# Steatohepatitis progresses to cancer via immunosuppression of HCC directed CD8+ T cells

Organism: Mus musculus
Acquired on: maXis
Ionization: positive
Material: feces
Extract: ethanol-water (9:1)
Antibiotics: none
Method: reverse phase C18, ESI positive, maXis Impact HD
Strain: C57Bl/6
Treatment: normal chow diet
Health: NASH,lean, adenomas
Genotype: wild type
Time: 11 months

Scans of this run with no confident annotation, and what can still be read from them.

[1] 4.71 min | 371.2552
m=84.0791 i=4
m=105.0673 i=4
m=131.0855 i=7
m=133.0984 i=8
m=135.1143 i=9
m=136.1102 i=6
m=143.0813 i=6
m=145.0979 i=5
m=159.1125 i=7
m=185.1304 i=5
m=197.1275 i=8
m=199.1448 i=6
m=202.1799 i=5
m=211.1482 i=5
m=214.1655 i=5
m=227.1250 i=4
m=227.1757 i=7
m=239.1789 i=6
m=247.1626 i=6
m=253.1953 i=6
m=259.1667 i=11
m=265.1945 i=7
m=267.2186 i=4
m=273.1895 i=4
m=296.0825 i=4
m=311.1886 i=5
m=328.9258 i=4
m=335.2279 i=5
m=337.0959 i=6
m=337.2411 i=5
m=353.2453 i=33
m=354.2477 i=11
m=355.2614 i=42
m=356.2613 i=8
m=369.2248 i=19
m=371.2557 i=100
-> Composition C24H35O3+; not identified further. A better scan would help confirm this.

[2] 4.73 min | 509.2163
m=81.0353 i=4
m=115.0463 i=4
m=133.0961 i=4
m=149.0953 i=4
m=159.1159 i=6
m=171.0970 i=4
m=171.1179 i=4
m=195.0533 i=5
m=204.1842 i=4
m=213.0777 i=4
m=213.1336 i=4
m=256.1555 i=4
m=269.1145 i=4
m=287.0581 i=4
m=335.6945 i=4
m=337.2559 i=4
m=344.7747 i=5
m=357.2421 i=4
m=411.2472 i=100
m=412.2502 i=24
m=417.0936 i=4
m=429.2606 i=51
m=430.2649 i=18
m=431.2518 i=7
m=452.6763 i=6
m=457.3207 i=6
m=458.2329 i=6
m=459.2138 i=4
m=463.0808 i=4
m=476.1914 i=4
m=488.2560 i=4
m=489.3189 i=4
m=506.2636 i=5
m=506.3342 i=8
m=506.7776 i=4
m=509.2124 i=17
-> Ion C24H38NaO8S+, likely [M+Na]+ of C24H38O8S; structure open. Likely class: Steroids and steroid derivatives.
Annotated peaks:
  m/z 509.2124 C24H38NaO8S+ (precursor)
  m/z 429.2606 C24H38NaO5+
  m/z 411.2472 C24H36NaO4+

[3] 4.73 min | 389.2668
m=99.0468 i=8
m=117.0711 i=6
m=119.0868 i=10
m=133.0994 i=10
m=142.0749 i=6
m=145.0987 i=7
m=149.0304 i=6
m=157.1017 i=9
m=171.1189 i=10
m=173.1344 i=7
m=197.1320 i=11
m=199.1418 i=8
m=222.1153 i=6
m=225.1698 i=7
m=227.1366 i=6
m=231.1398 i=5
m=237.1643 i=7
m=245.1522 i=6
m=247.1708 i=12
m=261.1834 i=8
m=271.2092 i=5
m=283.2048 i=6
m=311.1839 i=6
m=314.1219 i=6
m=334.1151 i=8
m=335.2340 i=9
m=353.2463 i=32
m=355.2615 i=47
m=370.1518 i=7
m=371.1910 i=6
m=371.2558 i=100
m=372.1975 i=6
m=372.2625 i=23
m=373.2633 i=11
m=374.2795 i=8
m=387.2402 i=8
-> Best ion formula, uncertain: C24H37O4+. Likely class: Steroids and steroid derivatives.
Candidates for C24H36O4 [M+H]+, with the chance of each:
  0.10 3,12-Diketocholanic acid, CC(CCC(=O)O)C1CCC2C3CCC4CC(=O)CCC4(C)C3CC(=O)C12C
  0.07 3beta-Hydroxy-11-oxo-5beta-chol-8-en-24-oic Acid, CC(CCC(=O)O)C1CCC2C3=C(C(=O)CC21C)C1(C)CCC(O)CC1CC3
  0.83 not listed
Annotated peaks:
  m/z 371.2558 C24H35O3+
  m/z 353.2463 C24H33O2+
  m/z 335.2340 C24H31O+
  m/z 283.2048 C20H27O+
  m/z 261.1834 C17H25O2+
  m/z 247.1708 C16H23O2+
  m/z 245.1522 C16H21O2+
  m/z 231.1398 C15H19O2+
  m/z 197.1320 C15H17+
  m/z 157.1017 C12H13+
  m/z 133.0994 C10H13+
  m/z 119.0868 C9H11+
  m/z 117.0711 C9H9+

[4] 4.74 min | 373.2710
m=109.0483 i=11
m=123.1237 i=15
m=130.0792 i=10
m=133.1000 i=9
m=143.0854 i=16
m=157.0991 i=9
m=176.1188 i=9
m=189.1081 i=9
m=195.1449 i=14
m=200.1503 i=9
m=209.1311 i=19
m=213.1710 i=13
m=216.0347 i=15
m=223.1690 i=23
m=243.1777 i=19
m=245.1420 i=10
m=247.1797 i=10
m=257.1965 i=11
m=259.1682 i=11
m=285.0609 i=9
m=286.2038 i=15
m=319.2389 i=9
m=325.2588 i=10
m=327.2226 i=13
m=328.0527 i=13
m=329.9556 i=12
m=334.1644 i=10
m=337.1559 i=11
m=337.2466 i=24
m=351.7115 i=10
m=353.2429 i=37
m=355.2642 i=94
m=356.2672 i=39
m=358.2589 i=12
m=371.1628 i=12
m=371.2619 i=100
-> Composition C24H37O3+; not identified further. A better scan would help confirm this.

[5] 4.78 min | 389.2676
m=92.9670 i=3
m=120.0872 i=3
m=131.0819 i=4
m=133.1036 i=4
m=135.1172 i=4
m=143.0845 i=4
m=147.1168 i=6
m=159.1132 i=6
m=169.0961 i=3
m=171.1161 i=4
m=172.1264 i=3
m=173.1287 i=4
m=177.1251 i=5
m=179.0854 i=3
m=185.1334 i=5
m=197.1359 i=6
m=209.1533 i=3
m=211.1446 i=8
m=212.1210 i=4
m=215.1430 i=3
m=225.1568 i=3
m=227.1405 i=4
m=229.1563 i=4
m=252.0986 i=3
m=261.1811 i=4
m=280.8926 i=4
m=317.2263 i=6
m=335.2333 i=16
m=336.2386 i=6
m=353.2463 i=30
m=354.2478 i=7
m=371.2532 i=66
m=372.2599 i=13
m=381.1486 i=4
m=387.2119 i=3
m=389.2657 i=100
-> Composition C24H37O4+; not identified further. A better scan would help confirm this.

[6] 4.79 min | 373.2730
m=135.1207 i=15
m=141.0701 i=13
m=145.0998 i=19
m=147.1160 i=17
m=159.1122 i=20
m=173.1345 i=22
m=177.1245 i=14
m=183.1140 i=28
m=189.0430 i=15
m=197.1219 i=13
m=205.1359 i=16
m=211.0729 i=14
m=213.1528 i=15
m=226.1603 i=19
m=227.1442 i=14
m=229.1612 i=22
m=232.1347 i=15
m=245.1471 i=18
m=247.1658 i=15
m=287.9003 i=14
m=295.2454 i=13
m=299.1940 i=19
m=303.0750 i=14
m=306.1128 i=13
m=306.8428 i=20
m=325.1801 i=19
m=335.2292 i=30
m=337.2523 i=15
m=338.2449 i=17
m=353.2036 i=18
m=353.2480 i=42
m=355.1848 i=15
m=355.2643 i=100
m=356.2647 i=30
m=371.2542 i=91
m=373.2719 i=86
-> Best ion formula, uncertain: C24H37O3+. Some main peaks are unassigned, so the spectrum may be mixed.

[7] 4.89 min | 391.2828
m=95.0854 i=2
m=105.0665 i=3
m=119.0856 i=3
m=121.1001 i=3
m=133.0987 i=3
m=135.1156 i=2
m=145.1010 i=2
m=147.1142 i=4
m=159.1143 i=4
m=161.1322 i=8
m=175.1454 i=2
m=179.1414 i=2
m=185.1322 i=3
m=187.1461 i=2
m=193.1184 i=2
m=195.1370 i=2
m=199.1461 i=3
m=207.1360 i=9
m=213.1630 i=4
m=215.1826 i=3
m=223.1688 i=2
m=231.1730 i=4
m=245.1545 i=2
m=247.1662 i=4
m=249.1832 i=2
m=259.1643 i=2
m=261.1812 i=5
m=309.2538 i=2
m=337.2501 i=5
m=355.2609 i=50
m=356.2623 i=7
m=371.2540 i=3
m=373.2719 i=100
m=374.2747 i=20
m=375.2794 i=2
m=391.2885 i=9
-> Tentatively cholic acid, CC(CCC(=O)O)C1CCC2C3C(O)CC4CC(O)CCC4(C)C3CC(O)C12C or a related isomer (C24H40O5, [M+H-H2O]+). Likely class: Steroids and steroid derivatives.
Candidates, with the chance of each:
  0.06 3beta-Hydroxy-11-oxo-5beta-cholan-24-oic Acid, CC(CCC(=O)O)C1CCC2C3CCC4CC(O)CCC4(C)C3C(=O)CC12C as [M+H]+
  0.04 cholic acid, CC(CCC(=O)O)C1CCC2C3C(O)CC4CC(O)CCC4(C)C3CC(O)C12C as [M+H-H2O]+
  0.04 3a,7k-chenodeoxy-cholic-acid, CC(CCC(=O)O)C1CCC2C3C(=O)CC4CC(O)CCC4(C)C3CCC12C as [M+H]+
  0.86 not listed
Annotated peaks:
  m/z 391.2885 C24H39O4+ (precursor)
  m/z 373.2719 C24H37O3+
  m/z 355.2609 C24H35O2+
  m/z 337.2501 C24H33O+
  m/z 207.1360 C13H19O2+
  m/z 161.1322 C12H17+

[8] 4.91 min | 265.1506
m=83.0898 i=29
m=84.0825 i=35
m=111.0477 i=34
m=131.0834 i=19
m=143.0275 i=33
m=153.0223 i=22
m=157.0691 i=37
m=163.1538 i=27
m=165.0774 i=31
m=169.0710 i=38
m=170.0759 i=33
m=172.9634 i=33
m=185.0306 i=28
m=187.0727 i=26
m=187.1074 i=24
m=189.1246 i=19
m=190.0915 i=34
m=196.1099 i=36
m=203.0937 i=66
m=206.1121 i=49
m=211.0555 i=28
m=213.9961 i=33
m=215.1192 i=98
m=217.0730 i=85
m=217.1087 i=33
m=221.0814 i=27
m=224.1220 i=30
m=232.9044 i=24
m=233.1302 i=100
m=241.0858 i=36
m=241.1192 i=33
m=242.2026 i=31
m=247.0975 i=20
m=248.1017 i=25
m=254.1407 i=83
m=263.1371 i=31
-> Small ions: 163.1538 C6H19N4O+, 84.0825 C5H10N+. Often a marker: 84.0825 (lysine or pipecolate immonium); isomers are possible.

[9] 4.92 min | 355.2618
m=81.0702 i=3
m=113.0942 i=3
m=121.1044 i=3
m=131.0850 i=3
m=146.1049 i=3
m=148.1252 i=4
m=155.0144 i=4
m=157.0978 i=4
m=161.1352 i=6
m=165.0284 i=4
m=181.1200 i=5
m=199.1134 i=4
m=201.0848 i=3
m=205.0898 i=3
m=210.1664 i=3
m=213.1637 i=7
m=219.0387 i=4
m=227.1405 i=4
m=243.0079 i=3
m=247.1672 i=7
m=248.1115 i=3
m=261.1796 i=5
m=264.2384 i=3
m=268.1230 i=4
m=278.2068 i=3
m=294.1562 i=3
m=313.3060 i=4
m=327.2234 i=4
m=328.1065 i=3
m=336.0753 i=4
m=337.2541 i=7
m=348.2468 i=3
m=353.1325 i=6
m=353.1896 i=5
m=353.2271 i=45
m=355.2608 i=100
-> Best ion formula, uncertain: C24H35O2+. A better scan would help confirm this.

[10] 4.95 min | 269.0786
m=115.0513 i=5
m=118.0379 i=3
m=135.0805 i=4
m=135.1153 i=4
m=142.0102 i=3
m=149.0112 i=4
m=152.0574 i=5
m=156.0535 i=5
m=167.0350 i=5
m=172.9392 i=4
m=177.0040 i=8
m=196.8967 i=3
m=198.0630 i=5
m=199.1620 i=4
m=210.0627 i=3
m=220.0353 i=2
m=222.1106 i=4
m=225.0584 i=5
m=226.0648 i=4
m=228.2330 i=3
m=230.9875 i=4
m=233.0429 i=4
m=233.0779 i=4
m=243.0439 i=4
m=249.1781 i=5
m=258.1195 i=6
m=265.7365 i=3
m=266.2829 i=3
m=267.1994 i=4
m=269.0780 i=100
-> Best ion formula, uncertain: C16H13O4+. A better scan would help confirm this.

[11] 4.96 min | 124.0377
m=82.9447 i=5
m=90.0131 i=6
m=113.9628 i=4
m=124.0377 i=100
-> Best ion formula, uncertain: C4H7NNaO2+. A better scan would help confirm this.

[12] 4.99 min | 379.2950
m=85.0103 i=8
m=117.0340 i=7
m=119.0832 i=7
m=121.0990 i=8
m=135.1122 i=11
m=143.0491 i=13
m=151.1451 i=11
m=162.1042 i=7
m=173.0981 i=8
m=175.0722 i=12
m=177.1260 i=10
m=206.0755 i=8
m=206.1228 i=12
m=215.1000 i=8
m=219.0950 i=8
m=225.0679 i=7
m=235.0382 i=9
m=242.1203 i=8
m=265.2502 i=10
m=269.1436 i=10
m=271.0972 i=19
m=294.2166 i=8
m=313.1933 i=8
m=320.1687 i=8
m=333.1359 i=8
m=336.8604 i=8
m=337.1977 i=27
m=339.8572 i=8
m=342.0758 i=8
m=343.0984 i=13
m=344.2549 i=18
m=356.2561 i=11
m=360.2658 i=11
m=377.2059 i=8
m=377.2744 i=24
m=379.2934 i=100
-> Best ion formula, uncertain: C22H39N2O3+. A better scan would help confirm this.

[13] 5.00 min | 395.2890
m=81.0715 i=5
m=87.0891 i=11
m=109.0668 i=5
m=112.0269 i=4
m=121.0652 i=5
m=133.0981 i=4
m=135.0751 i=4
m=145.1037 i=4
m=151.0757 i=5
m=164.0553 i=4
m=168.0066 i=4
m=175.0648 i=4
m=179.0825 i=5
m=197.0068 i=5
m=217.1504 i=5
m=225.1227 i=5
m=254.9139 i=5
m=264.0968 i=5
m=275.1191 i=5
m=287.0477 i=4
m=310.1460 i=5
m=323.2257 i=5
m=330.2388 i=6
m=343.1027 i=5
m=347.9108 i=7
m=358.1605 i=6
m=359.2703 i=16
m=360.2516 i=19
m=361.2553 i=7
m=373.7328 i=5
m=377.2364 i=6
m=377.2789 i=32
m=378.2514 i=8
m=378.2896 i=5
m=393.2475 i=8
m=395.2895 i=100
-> Best ion formula, uncertain: C22H39N2O4+. A better scan would help confirm this.

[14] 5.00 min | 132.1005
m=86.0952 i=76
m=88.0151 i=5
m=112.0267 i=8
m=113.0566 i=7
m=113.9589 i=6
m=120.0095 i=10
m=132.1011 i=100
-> Tentatively Leucine, CC(C)CC(N)C(=O)O or a related isomer (C6H13NO2, [M+H]+). Likely class: Carboxylic acids and derivatives. A better scan would help confirm this.
Candidates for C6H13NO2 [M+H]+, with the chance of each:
  0.58 Leucine, CC(C)CC(N)C(=O)O
  0.05 Isoleucine, CCC(C)C(N)C(=O)O
  0.37 not listed
Annotated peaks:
  m/z 132.1011 C6H14NO2+ (precursor)
  m/z 86.0952 C5H12N+

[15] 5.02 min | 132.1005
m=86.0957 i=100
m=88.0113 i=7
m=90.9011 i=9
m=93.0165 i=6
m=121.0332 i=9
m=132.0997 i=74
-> Neutral losses: CH2O2 to 86.0957. Small ions: 86.0957 C5H12N+. Often a marker: 86.0957 (leucine or isoleucine immonium); isomers are possible. Candidate ion formulas, none certain: C6H14NO2+ (score 0.28, explains 47%).

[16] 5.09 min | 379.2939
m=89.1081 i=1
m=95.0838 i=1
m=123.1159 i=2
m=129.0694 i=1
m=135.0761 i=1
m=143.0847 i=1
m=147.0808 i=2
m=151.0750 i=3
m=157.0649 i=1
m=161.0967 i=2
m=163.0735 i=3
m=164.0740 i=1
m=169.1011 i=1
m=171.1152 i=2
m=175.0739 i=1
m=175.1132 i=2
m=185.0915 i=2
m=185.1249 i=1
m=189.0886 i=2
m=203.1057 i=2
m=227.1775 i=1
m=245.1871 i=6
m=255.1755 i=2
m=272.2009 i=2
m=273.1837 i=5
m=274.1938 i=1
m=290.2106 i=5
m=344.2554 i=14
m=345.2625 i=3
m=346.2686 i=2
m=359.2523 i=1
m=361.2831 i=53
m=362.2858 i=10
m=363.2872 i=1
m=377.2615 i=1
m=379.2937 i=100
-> Ion C22H39N2O3+, likely [M+H]+ of C22H38N2O3; structure open.
Annotated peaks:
  m/z 379.2937 C22H39N2O3+ (precursor)
  m/z 361.2831 C22H37N2O2+
  m/z 344.2554 C22H34NO2+
  m/z 290.2106 C18H28NO2+
  m/z 245.1871 C12H25N2O3+
  m/z 185.0915 C8H13N2O3+
  m/z 175.1132 C12H15O+
  m/z 171.1152 C13H15+
  m/z 163.0735 C10H11O2+
  m/z 151.0750 C9H11O2+
  m/z 123.1159 C9H15+
